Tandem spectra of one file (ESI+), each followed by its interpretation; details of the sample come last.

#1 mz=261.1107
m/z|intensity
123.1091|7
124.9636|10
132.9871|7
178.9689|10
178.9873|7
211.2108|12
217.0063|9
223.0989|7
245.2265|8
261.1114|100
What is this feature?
Best ion formula, uncertain: C13H18NaO4+. A better scan would help confirm this. Retention time: 6.9 min.

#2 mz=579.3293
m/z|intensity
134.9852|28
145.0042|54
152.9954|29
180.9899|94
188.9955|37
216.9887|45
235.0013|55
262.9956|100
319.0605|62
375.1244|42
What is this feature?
Best ion formula, uncertain: C28H52O10P+. Estimated probability 0.67. Retention time: 7.0 min.
Peaks:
262.9956: C8H8O8P+
235.0013: C7H8O7P+
188.9955: C6H6O5P+
180.9899: C4H6O6P+
152.9954: C3H6O5P+
134.9852: C3H4O4P+

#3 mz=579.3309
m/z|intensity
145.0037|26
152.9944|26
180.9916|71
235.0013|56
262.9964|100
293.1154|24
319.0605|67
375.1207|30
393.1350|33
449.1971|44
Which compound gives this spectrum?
Best ion formula, uncertain: C28H52O10P+. A better scan would help confirm this. Retention time: 7.0 min.

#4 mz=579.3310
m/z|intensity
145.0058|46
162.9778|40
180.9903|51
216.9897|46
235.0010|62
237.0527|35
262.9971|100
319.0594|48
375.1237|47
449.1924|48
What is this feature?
Best ion formula, uncertain: C28H52O10P+. Estimated probability 0.67. Retention time: 7.0 min.
Peaks:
449.1924: C20H34O9P+ (loss of C8H18O)
237.0527: C8H14O6P+
235.0010: C7H8O7P+
216.9897: C7H6O6P+
180.9903: C4H6O6P+
145.0058: C5H6O3P+

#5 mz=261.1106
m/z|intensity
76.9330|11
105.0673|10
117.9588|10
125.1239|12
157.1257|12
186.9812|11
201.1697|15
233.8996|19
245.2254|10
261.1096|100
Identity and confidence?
Best ion formula, uncertain: C13H18NaO4+. A better scan would help confirm this. Retention time: 7.1 min.

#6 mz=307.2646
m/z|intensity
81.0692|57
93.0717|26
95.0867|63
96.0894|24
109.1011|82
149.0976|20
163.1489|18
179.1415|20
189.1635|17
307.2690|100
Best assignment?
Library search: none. Formula: undetermined. Low-mass fragments fit 163.1489 C12H19+, 109.1011 C8H13+. Retention time: 7.1 min.

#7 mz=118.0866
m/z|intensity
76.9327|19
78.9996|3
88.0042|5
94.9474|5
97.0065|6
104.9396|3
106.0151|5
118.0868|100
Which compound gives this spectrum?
Best ion formula, uncertain: C5H12NO2+. A better scan would help confirm this. Retention time: 7.1 min.

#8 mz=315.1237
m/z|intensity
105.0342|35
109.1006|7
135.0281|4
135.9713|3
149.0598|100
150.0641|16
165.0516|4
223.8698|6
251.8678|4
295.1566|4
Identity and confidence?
Tentatively Diethylene glycol dibenzoate, O=C(OCCOCCOC(=O)c1ccccc1)c1ccccc1 (C18H18O5, [M+H]+). A better scan would help confirm this. Estimated probability 0.68. Retention time: 7.1 min.
Candidates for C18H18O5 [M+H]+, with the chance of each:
Diethylene glycol dibenzoate, O=C(OCCOCCOC(=O)c1ccccc1)c1ccccc1, p=0.68
something else, p=0.32
Peaks:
149.0598: C9H9O2+ (loss of C9H10O3)
135.0281: C4H7O5+ (loss of C14H12)
109.1006: C8H13+
105.0342: C7H5O+

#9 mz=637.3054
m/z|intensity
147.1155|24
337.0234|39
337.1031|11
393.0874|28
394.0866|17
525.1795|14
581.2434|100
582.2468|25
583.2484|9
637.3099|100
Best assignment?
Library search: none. Formula: undetermined. Mass differences fit C4H8 to 581.2434. Retention time: 7.1 min.

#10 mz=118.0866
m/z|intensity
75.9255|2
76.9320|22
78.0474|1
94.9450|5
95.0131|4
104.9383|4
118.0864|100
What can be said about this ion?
Ion formula C5H12NO2+; adduct and structure open. A better scan would help confirm this. Retention time: 7.1 min.

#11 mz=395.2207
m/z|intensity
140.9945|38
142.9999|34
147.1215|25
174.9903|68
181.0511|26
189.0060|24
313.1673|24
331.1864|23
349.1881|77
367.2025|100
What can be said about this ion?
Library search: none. Formula: undetermined. Retention time: 7.1 min.

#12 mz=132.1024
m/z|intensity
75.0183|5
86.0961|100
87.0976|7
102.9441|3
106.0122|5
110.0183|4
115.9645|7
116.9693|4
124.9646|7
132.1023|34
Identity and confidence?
[M+H]+ of C6H13NO2; a weak lead is Leucine, CC(C)CC(N)C(=O)O or something close to it. Estimated probability 0.51. Retention time: 7.2 min.
Candidates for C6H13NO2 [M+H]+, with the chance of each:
Leucine, CC(C)CC(N)C(=O)O, p=0.51
Isoleucine, CCC(C)C(N)C(=O)O, p=0.07
something else, p=0.42
Peaks:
132.1023: C6H14NO2+ (precursor)
86.0961: C5H12N+ (loss of CH2O2)

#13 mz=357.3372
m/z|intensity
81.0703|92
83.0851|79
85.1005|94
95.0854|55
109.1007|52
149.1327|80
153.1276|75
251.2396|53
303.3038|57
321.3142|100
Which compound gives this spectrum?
C22H45O3+; most likely C22H44O3 as [M+H]+. No structure assigned. Likely class: Fatty Acyls. Estimated probability 0.94. Retention time: 7.2 min.
Candidates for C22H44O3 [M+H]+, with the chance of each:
22-hydroxydocosanoate, O=C(O)CCCCCCCCCCCCCCCCCCCCCO, p=0.31
9-hydroxydocosanoic acid, CCCCCCCCCCCCCC(O)CCCCCCCC(=O)O, p=0.03
something else, p=0.66
Peaks:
303.3038: C22H39+ (loss of 3 H2O)
153.1276: C10H17O+
149.1327: C11H17+
109.1007: C8H13+
95.0854: C7H11+
85.1005: C6H13+
83.0851: C6H11+
81.0703: C6H9+

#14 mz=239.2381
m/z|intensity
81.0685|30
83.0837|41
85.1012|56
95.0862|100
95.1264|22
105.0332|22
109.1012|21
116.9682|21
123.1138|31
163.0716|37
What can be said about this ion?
C16H31O+; most likely C16H30O as [M+H]+. No structure assigned. Much of the strong signal is not assigned to this ion. Retention time: 7.2 min.

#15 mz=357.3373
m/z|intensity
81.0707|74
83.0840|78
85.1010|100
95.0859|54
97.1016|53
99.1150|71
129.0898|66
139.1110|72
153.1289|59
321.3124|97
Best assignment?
Best ion formula, uncertain: C22H45O3+. A better scan would help confirm this. Retention time: 7.2 min.

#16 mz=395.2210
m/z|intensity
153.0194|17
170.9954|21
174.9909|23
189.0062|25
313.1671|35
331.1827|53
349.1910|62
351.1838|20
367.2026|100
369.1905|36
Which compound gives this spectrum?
Likely iron adduct ion: FeC17H38N3O2Na+. Estimated probability 0.70. Retention time: 7.2 min.

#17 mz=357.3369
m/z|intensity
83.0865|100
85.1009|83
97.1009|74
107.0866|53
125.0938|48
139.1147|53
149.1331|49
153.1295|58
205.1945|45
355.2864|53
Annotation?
Best ion formula, uncertain: C22H45O3+. Much of the strong signal is not assigned to this ion. Retention time: 7.2 min.

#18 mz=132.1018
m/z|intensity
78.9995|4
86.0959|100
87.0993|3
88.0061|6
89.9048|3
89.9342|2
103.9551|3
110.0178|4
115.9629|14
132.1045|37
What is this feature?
[M+H]+ of C6H13NO2; a weak lead is Leucine, CC(C)CC(N)C(=O)O or something close to it. Estimated probability 0.52. Retention time: 7.2 min.
Candidates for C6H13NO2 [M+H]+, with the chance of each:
Leucine, CC(C)CC(N)C(=O)O, p=0.52
Isoleucine, CCC(C)C(N)C(=O)O, p=0.07
something else, p=0.41
Peaks:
86.0959: C5H12N+ (loss of CH2O2)

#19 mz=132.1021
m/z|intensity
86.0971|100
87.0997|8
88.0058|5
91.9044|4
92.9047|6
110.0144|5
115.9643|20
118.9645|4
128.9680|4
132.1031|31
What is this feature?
[M+H]+ of C6H13NO2; a weak lead is Leucine, CC(C)CC(N)C(=O)O or something close to it. Estimated probability 0.51. Retention time: 7.2 min.
Candidates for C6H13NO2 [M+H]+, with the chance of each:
Leucine, CC(C)CC(N)C(=O)O, p=0.51
Isoleucine, CCC(C)C(N)C(=O)O, p=0.07
something else, p=0.42
Peaks:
132.1031: C6H14NO2+ (precursor)
86.0971: C5H12N+ (loss of CH2O2)

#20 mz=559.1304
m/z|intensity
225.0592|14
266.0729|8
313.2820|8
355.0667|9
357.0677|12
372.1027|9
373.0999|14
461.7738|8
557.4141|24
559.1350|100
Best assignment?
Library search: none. Formula: undetermined. Retention time: 7.3 min.

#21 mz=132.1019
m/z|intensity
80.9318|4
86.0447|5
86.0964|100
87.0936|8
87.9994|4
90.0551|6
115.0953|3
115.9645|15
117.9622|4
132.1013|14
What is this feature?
C6H14NO2+; most likely C6H13NO2 as [M+H]+. No structure assigned. Likely class: Carboxylic acids and derivatives. A better scan would help confirm this. Estimated probability 0.93. Retention time: 7.3 min.
Candidates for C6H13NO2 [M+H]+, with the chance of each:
Leucine, CC(C)CC(N)C(=O)O, p=0.47
Isoleucine, CCC(C)C(N)C(=O)O, p=0.06
something else, p=0.47
Peaks:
132.1013: C6H14NO2+ (precursor)
90.0551: C3H8NO2+ (loss of C3H6)
86.0964: C5H12N+ (loss of CH2O2)

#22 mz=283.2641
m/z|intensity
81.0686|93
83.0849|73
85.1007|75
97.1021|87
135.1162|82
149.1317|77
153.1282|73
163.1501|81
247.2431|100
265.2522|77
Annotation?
Ion formula C18H35O2+; adduct and structure open. A better scan would help confirm this. Estimated probability 0.91. Retention time: 7.3 min.
Peaks:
265.2522: C18H33O+ (loss of H2O)
247.2431: C18H31+ (loss of 2 H2O)
153.1282: C10H17O+ (loss of C8H18O)
135.1162: C10H15+ (loss of C8H20O2)
97.1021: C7H13+ (loss of C11H22O2)
85.1007: C6H13+ (loss of C12H22O2)
83.0849: C6H11+

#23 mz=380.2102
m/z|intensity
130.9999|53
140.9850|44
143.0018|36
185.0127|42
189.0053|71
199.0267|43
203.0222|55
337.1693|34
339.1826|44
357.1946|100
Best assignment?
Likely metal adduct ion. Estimated probability 0.67. Retention time: 7.3 min.

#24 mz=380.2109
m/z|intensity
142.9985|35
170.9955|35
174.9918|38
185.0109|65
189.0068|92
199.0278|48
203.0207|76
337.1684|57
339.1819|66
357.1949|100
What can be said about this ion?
Likely metal adduct ion. Estimated probability 0.67. Retention time: 7.3 min.

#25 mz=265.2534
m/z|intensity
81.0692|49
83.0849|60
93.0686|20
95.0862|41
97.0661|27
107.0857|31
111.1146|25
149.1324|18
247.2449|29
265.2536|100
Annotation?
Ion formula C18H33O+; adduct and structure open. May be an in-source fragment. Retention time: 7.3 min.

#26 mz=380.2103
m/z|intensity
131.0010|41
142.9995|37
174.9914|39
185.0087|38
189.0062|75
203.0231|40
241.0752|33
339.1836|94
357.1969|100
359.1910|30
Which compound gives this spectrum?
Likely metal adduct ion. Estimated probability 0.67. Retention time: 7.3 min.

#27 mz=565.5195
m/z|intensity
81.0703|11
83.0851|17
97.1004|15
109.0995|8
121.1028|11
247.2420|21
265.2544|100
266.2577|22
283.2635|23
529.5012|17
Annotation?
Ion formula C36H69O4+; adduct and structure open. Retention time: 7.3 min.

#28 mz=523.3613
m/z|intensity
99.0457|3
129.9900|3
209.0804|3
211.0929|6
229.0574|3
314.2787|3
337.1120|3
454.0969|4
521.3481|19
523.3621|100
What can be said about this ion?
Best ion formula, uncertain: C28H52NaO7+. A better scan would help confirm this. Retention time: 7.3 min.

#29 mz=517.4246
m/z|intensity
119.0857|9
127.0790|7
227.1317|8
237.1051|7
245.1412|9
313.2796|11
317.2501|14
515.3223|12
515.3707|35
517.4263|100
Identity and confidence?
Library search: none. Formula: undetermined. Low-mass fragments fit 119.0857 C9H11+. Retention time: 7.4 min.

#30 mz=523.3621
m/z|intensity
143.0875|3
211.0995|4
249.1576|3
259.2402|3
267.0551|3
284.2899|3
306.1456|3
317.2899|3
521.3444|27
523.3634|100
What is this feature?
Best ion formula, uncertain: C28H52NaO7+. A better scan would help confirm this. Retention time: 7.4 min.

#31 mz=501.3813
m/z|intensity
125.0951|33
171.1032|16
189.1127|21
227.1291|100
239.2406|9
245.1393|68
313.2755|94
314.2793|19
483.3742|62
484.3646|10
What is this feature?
Best ion formula, uncertain: C28H53O7+. Retention time: 7.4 min.
Peaks:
313.2755: C19H37O3+ (loss of C9H16O4)
245.1393: C12H21O5+
227.1291: C12H19O4+
189.1127: C9H17O4+

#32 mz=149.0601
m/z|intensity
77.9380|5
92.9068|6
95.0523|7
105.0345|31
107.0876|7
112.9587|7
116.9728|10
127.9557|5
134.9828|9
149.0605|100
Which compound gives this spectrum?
Tentatively Cinnamic acid, O=C(O)C=Cc1ccccc1 (C9H8O2, [M+H]+). Retention time: 7.4 min.

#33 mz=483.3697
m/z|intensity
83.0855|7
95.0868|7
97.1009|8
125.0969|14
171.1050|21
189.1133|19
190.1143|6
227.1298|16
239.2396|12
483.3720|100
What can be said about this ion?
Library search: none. Formula: undetermined. Low-mass fragments fit 125.0969 C8H13O+, 97.1009 C7H13+, 83.0855 C6H11+. Retention time: 7.4 min.

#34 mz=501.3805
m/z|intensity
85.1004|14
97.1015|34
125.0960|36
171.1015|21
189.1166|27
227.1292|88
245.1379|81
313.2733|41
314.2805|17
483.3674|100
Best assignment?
Best ion formula, uncertain: C28H53O7+. Retention time: 7.4 min.
Peaks:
483.3674: C28H51O6+ (loss of H2O)
313.2733: C19H37O3+ (loss of C9H16O4)
245.1379: C12H21O5+
227.1292: C12H19O4+
171.1015: C9H15O3+
125.0960: C8H13O+
97.1015: C7H13+
85.1004: C6H13+

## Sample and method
Species: Homo sapiens
Mass spectrometer: maXis
Recent antibiotic use: <1 month
Material: stool
Extract: ethanol extraction
Clinical group: rotavirus vaccine non-responder
Title: CMI - UVA Fecal Metabolomics 10.11.2018
MassIVE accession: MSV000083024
